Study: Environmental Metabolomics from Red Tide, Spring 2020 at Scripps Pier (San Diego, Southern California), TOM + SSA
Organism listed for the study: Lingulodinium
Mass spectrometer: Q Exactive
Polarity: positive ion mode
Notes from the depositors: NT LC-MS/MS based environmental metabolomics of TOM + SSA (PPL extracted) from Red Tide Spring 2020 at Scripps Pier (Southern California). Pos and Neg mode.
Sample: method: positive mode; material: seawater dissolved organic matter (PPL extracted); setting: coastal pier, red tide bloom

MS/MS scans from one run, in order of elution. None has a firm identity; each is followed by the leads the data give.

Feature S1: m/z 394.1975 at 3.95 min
strong (>30%): 263.1388 [C14H19N2O3+] 196.0966 [C10H14NO3+] 186.0912 [C12H12NO+] 176.0916 [C7H14NO4+] 171.1490 [C9H19N2O+] 136.0756 [C8H10NO+] 120.0809 116.0708 [C5H10NO2+] 86.0969 [C5H12N+] 84.0449 [C4H6NO+]
medium (5-30%): 291.1336 [C15H19N2O4+] 247.1286 [C10H19N2O5+] 235.1439 [C13H19N2O2+] 231.1131 [C13H15N2O2+] 229.1180 [C10H17N2O4+] 218.1173 [C13H16NO2+] 215.1026 [C9H15N2O4+] 199.1440 [C10H19N2O2+] 197.1283 [C10H17N2O2+] 191.1177 [C11H15N2O+] 179.0701 [C10H11O3+] 162.0760 [C6H12NO4+] 159.1126 [C7H15N2O2+] 144.0654 [C6H10NO3+] 143.1178 [C7H15N2O+] 137.0596 [C8H9O2+] 129.1022 [C6H13N2O+] 110.0715 [C5H8N3+] 104.0709 [C4H10NO2+] 102.0553 [C4H8NO2+] 98.0604 [C5H8NO+] 87.1002 84.0813 [C5H10N+]
weak (<5%): 215.1384 [C10H19N2O3+] 144.1018 [C7H14NO2+] 130.0862 [C6H12NO2+]
Annotation?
Ion formula probably C19H28N3O6+.
Candidates for C19H27N3O6 [M+H]+, with the chance of each: Leu-Asp-Phe, CC(C)CC(N)C(=O)NC(CC(=O)O)C(=O)NC(Cc1ccccc1)C(=O)O 0.14; Asp-Leu-Phe, CC(C)CC(NC(=O)C(N)CC(=O)O)C(=O)NC(Cc1ccccc1)C(=O)O 0.10; Leu-Phe-Asp, CC(C)CC(N)C(=O)NC(Cc1ccccc1)C(=O)NC(CC(=O)O)C(=O)O 0.04; other 0.72

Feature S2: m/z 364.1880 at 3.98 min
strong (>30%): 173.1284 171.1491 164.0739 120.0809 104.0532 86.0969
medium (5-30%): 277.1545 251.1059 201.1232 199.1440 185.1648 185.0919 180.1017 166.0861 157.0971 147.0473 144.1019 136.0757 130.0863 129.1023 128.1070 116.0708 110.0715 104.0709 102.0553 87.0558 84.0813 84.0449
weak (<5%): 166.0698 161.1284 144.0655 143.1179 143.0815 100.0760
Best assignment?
Fragments with one fitting formula: 173.1284 C8H17N2O2+, 171.1491 C9H19N2O+, 157.0971 C7H13N2O2+, 144.1019 C7H14NO2+, 136.0757 C8H10NO+, 130.0863 C6H12NO2+, 129.1023 C6H13N2O+, 128.1070 C7H14NO+, 116.0708 C5H10NO2+, 110.0715 C5H8N3+, 104.0709 C4H10NO2+, 102.0553 C4H8NO2+, 87.0558 C3H7N2O+, 86.0969 C5H12N+, 84.0813 C5H10N+, 84.0449 C4H6NO+. Possible markers: 86.0969 (leucine or isoleucine immonium), 84.0813 (lysine or pipecolate immonium).

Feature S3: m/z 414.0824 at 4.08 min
strong (>30%): 271.0238 [C7H15N2O3S3+] 253.9973 [C7H12NO3S3+] 153.9813 [C2H4NO5S+] 145.0607 [C5H9N2O3+] 144.0656 [C6H10NO3+] 136.0757 [C8H10NO+] 120.0810 110.9394 105.9783 [C2H4NS2+] 86.0970 [C5H12N+] 84.0449 [C4H6NO+]
medium (5-30%): 325.0343 [C10H17N2O4S3+ loss of C3H7NO2] 283.1440 223.0204 [C6H11N2O3S2+] 215.1390 [C10H19N2O3+] 213.0871 [C9H13N2O4+] 211.1436 [C11H19N2O2+] 183.1491 [C10H19N2O+] 169.0971 [C8H13N2O2+] 157.1335 [C8H17N2O+] 143.1179 [C7H15N2O+] 130.0864 [C6H12NO2+] 129.1023 [C6H13N2O+] 116.0709 [C5H10NO2+] 113.0348 [C4H5N2O2+] 110.0716 [C5H8N3+] 104.0710 [C4H10NO2+] 102.0553 [C4H8NO2+] 90.0555 [C3H8NO2+] 85.0402 [C3H5N2O+] 84.0813 [C5H10N+]
weak (<5%): 201.0692 [C8H13N2O2S+] 191.0484 [C6H11N2O3S+] 141.1022 [C7H13N2O+] 112.0396 [C5H6NO2+] 87.1002
Identity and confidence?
Ion C13H24N3O6S3+, likely [M+H]+ of C13H23N3O6S3; structure open.
Candidates for C13H23N3O6S3 [M+H]+, with the chance of each: COC(=O)CNC(=O)C(CSSSC)NC(=O)CCC(N)C(=O)OC (in silico) 0.14; other 0.86

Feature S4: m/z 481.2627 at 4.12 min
strong (>30%): 481.2622 [precursor] 120.0810 86.0970 [C5H12N+]
medium (5-30%): 221.1286 [C12H17N2O2+] 215.1390 [C10H19N2O3+] 207.1129 [C11H15N2O2+] 196.0967 [C10H14NO3+] 187.1441 [C9H19N2O2+] 187.1077 [C8H15N2O3+] 176.0919 [C7H14NO4+] 173.1284 [C8H17N2O2+] 162.0763 [C6H12NO4+] 159.1128 [C7H15N2O2+] 144.0656 [C6H10NO3+] 136.0758 [C8H10NO+] 129.1024 [C6H13N2O+] 116.0709 [C5H10NO2+] 110.0716 [C5H8N3+] 104.0532 102.0554 [C4H8NO2+] 84.0814 [C5H10N+] 84.0450 [C4H6NO+]
weak (<5%): 249.1235 [C13H17N2O3+] 217.1550 [C10H21N2O3+] 201.1234 [C9H17N2O3+] 197.1283 [C10H17N2O2+] 183.1130 [C9H15N2O2+] 179.0703 [C10H11O3+] 169.0972 [C8H13N2O2+] 157.1335 [C8H17N2O+] 143.1179 [C7H15N2O+] 130.0863 [C6H12NO2+] 104.0710 [C4H10NO2+] 101.0714 [C4H9N2O+] 87.1002 87.0558 [C3H7N2O+]
What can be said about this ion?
Ion formula probably C21H38N4NaO7+. This ion alone may not settle the call.

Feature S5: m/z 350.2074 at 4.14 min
strong (>30%): 233.1647 [C14H21N2O+] 120.0810 86.0970 [C5H12N+]
medium (5-30%): 261.1596 [C15H21N2O2+ loss of C3H7NO2] 237.1232 [C12H17N2O3+] 185.1284 [C9H17N2O2+] 166.0861 [C9H12NO2+] 157.1335 [C8H17N2O+] 129.1023 [C6H13N2O+] 84.0814 [C5H10N+]
Which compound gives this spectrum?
[M+H]+ of C18H27N3O4; a weak lead is Phe-Ile-Ala, CCC(C)C(NC(=O)C(N)Cc1ccccc1)C(=O)NC(C)C(=O)O or something close to it.
Candidates for C18H27N3O4 [M+H]+, with the chance of each: Phe-Ile-Ala, CCC(C)C(NC(=O)C(N)Cc1ccccc1)C(=O)NC(C)C(=O)O 0.06; Leu-Phe-Ala, CC(C)CC(N)C(=O)NC(Cc1ccccc1)C(=O)NC(C)C(=O)O 0.06; Ile-Phe-Ala, CCC(C)C(N)C(=O)NC(Cc1ccccc1)C(=O)NC(C)C(=O)O 0.04; Phe-Ala-Ile, CCC(C)C(NC(=O)C(C)NC(=O)C(N)Cc1ccccc1)C(=O)O 0.03; other 0.81

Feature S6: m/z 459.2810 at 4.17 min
strong (>30%): 86.0970 [C5H12N+]
medium (5-30%): 275.1599 [C12H23N2O5+] 257.1493 [C12H21N2O4+] 243.1335 [C11H19N2O4+] 233.1133 [C9H17N2O5+] 229.1547 [C11H21N2O3+] 227.1754 [C12H23N2O2+] 215.1386 [C10H19N2O3+] 215.1030 [C9H15N2O4+] 213.1598 [C11H21N2O2+] 201.0870 [C8H13N2O4+] 199.1805 [C11H23N2O+] 197.1286 [C10H17N2O2+] 185.1648 [C10H21N2O+] 185.1286 [C9H17N2O2+] 176.0918 [C7H14NO4+] 162.0761 [C6H12NO4+] 157.1336 [C8H17N2O+] 144.0656 [C6H10NO3+] 136.0758 [C8H10NO+] 134.0813 [C5H12NO3+] 129.1024 [C6H13N2O+] 120.0810 116.0709 [C5H10NO2+] 102.0554 [C4H8NO2+] 84.0814 [C5H10N+] 84.0450 [C4H6NO+]
weak (<5%): 211.1440 [C11H19N2O2+] 203.1389 [C9H19N2O3+] 146.1176 [C7H16NO2+] 104.0710 [C4H10NO2+]
What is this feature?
Ion formula probably C21H39N4O7+.

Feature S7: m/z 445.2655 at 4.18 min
strong (>30%): 86.0970 [C5H12N+]
medium (5-30%): 243.1338 [C11H19N2O4+] 229.1183 [C10H17N2O4+] 227.1753 [C12H23N2O2+] 217.1546 [C10H21N2O3+] 215.1389 [C10H19N2O3+] 213.1596 [C11H21N2O2+] 203.1389 [C9H19N2O3+] 201.1233 [C9H17N2O3+] 199.1804 [C11H23N2O+] 185.1647 [C10H21N2O+] 185.1285 [C9H17N2O2+] 183.1128 [C9H15N2O2+] 176.0917 [C7H14NO4+] 162.0760 [C6H12NO4+] 157.1335 [C8H17N2O+] 144.0655 [C6H10NO3+] 129.1023 [C6H13N2O+] 120.0809 116.0708 [C5H10NO2+] 102.0553 [C4H8NO2+] 84.0814 [C5H10N+] 84.0450 [C4H6NO+]
weak (<5%): 171.1126 [C8H15N2O2+] 169.0971 [C8H13N2O2+] 143.1179 [C7H15N2O+] 130.0863 [C6H12NO2+]
Best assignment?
Ion formula probably C20H37N4O7+.

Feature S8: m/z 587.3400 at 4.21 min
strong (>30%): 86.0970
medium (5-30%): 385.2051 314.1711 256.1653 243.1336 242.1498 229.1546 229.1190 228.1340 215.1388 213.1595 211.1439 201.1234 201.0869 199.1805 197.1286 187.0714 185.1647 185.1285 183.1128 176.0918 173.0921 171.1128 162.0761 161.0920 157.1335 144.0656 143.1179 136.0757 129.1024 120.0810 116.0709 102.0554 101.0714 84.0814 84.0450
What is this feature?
Fragments with one fitting formula: 173.0921 C7H13N2O3+, 171.1128 C8H15N2O2+, 162.0761 C6H12NO4+, 161.0920 C6H13N2O3+, 157.1335 C8H17N2O+, 144.0656 C6H10NO3+, 143.1179 C7H15N2O+, 136.0757 C8H10NO+, 129.1024 C6H13N2O+, 116.0709 C5H10NO2+, 102.0554 C4H8NO2+, 101.0714 C4H9N2O+, 86.0970 C5H12N+, 84.0814 C5H10N+, 84.0450 C4H6NO+. Possible markers: 86.0970 (leucine or isoleucine immonium), 84.0814 (lysine or pipecolate immonium), 84.0450 (glutamate or glutamine fragment). Ranked ion formulas (unconfirmed): C26H47N6O9+ (score 0.49, explains 100%).

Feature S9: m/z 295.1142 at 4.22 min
strong (>30%): 86.0970 [C5H12N+]
medium (5-30%): 182.0303 [C5H12NO2S2+] 165.0038 [C5H9O2S2+] 116.0709 [C5H10NO2+] 87.0445 [C4H7O2+]
weak (<5%): 247.1110 [C10H19N2O3S+ loss of CH4S] 134.0271 [C4H8NO2S+]
Best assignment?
Ion C11H23N2O3S2+, likely [M+H]+ of C11H22N2O3S2; structure open.

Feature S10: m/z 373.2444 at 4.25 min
strong (>30%): 146.1176 [C7H16NO2+] 86.0970 [C5H12N+]
medium (5-30%): 245.1859 [C12H25N2O3+] 228.1343 [C10H18N3O3+] 203.1390 [C9H19N2O3+] 183.1128 [C9H15N2O2+] 144.0656 [C6H10NO3+] 143.1179 [C7H15N2O+] 132.1020 [C6H14NO2+] 129.1023 [C6H13N2O+] 120.0810 116.0709 [C5H10NO2+] 110.0716 [C5H8N3+] 102.0553 [C4H8NO2+] 101.0713 [C4H9N2O+] 84.0814 [C5H10N+] 84.0450 [C4H6NO+]
weak (<5%): 215.1390 [C10H19N2O3+] 185.1648 [C10H21N2O+] 176.0918 [C7H14NO4+] 171.1127 [C8H15N2O2+] 162.0761 [C6H12NO4+] 136.0758 [C8H10NO+] 129.0659 [C5H9N2O2+] 104.0710 [C4H10NO2+] 87.1002
What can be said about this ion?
Ion formula probably C17H33N4O5+.

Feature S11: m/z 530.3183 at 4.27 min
strong (>30%): 129.1023 [C6H13N2O+] 116.0708 [C5H10NO2+] 86.0969 [C5H12N+] 84.0813 [C5H10N+]
medium (5-30%): 385.2448 [C18H33N4O5+] 367.2338 274.1760 [C12H24N3O4+] 272.1601 [C12H22N3O4+] 257.1493 [C12H21N2O4+] 254.1497 [C12H20N3O3+] 243.1336 [C11H19N2O4+] 229.1544 [C11H21N2O3+] 229.1192 [C10H17N2O4+] 227.1751 [C12H23N2O2+] 215.1388 [C10H19N2O3+] 211.1439 [C11H19N2O2+] 201.1232 [C9H17N2O3+] 201.0869 [C8H13N2O4+] 199.1804 [C11H23N2O+] 197.1284 [C10H17N2O2+] 185.1646 [C10H21N2O+] 185.1285 [C9H17N2O2+] 183.1491 [C10H19N2O+] 176.0917 [C7H14NO4+] 173.0921 [C7H13N2O3+] 171.1127 [C8H15N2O2+] 169.1335 [C9H17N2O+] 162.0760 [C6H12NO4+] 161.0920 [C6H13N2O3+] 157.1335 [C8H17N2O+] 146.1175 [C7H16NO2+] 144.0655 [C6H10NO3+] 143.1179 [C7H15N2O+] 120.0809 102.0553 [C4H8NO2+] 84.0449 [C4H6NO+]
Identity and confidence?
Ion formula probably C24H44N5O8+. A better scan would help confirm this.

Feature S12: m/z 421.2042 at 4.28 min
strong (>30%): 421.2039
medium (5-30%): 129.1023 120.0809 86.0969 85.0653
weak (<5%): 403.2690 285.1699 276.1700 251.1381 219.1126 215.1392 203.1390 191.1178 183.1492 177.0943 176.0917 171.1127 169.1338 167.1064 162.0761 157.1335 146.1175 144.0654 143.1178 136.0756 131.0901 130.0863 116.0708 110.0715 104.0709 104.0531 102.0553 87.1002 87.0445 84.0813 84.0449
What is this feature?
Fragments with one fitting formula: 171.1127 C8H15N2O2+, 169.1338 C9H17N2O+, 162.0761 C6H12NO4+, 157.1335 C8H17N2O+, 146.1175 C7H16NO2+, 144.0654 C6H10NO3+, 143.1178 C7H15N2O+, 136.0756 C8H10NO+, 130.0863 C6H12NO2+, 129.1023 C6H13N2O+, 116.0708 C5H10NO2+, 110.0715 C5H8N3+, 104.0709 C4H10NO2+, 102.0553 C4H8NO2+, 87.0445 C4H7O2+, 86.0969 C5H12N+, 85.0653 C5H9O+, 84.0813 C5H10N+, 84.0449 C4H6NO+. Possible markers: 136.0756 (tyrosine immonium), 110.0715 (histidine immonium), 86.0969 (leucine or isoleucine immonium).

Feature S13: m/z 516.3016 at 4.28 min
strong (>30%): 116.0709 [C5H10NO2+] 86.0970 [C5H12N+]
medium (5-30%): 314.1706 [C14H24N3O5+] 270.1812 [C13H24N3O3+] 243.1338 [C11H19N2O4+] 215.1390 [C10H19N2O3+] 213.1597 [C11H21N2O2+] 211.1438 [C11H19N2O2+] 201.1234 [C9H17N2O3+] 201.0871 [C8H13N2O4+] 199.1805 [C11H23N2O+] 197.1285 [C10H17N2O2+] 185.1647 [C10H21N2O+] 185.1285 [C9H17N2O2+] 183.1489 [C10H19N2O+] 183.1129 [C9H15N2O2+] 176.0918 [C7H14NO4+] 171.1127 [C8H15N2O2+] 171.0765 [C7H11N2O3+] 162.0761 [C6H12NO4+] 161.0921 [C6H13N2O3+] 157.1336 [C8H17N2O+] 146.1176 [C7H16NO2+] 144.0656 [C6H10NO3+] 143.1179 [C7H15N2O+] 136.0757 [C8H10NO+] 134.0812 [C5H12NO3+] 129.1024 [C6H13N2O+] 120.0810 102.0554 [C4H8NO2+] 84.0814 [C5H10N+] 84.0450 [C4H6NO+]
weak (<5%): 242.1497 [C11H20N3O3+] 229.1544 [C11H21N2O3+] 229.1186 [C10H17N2O4+] 228.1342 [C10H18N3O3+]
Annotation?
Ion formula probably C23H42N5O8+. A better scan would help confirm this.

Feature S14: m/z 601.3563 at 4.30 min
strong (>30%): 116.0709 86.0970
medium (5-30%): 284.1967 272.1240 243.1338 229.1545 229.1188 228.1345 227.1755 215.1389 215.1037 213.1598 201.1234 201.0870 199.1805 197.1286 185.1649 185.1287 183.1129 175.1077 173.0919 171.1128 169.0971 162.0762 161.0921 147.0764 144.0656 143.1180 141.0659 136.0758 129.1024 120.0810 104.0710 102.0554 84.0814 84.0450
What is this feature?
Fragments with one fitting formula: 173.0919 C7H13N2O3+, 171.1128 C8H15N2O2+, 169.0971 C8H13N2O2+, 162.0762 C6H12NO4+, 161.0921 C6H13N2O3+, 147.0764 C5H11N2O3+, 144.0656 C6H10NO3+, 143.1180 C7H15N2O+, 141.0659 C6H9N2O2+, 136.0758 C8H10NO+, 129.1024 C6H13N2O+, 116.0709 C5H10NO2+, 104.0710 C4H10NO2+, 102.0554 C4H8NO2+, 86.0970 C5H12N+, 84.0814 C5H10N+, 84.0450 C4H6NO+. Possible markers: 86.0970 (leucine or isoleucine immonium), 84.0814 (lysine or pipecolate immonium), 84.0450 (glutamate or glutamine fragment). Ranked ion formulas (unconfirmed): C27H49N6O9+ (score 0.21, explains 100%).

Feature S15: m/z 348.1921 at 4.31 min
strong (>30%): 130.0863 [C6H12NO2+] 120.0810
medium (5-30%): 235.1076 [C12H15N2O3+] 191.1178 [C11H15N2O+] 175.0866 [C10H11N2O+] 86.0970 [C5H12N+]
Best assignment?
Ion C18H26N3O4+, likely [M+H]+ of C18H25N3O4; structure open.
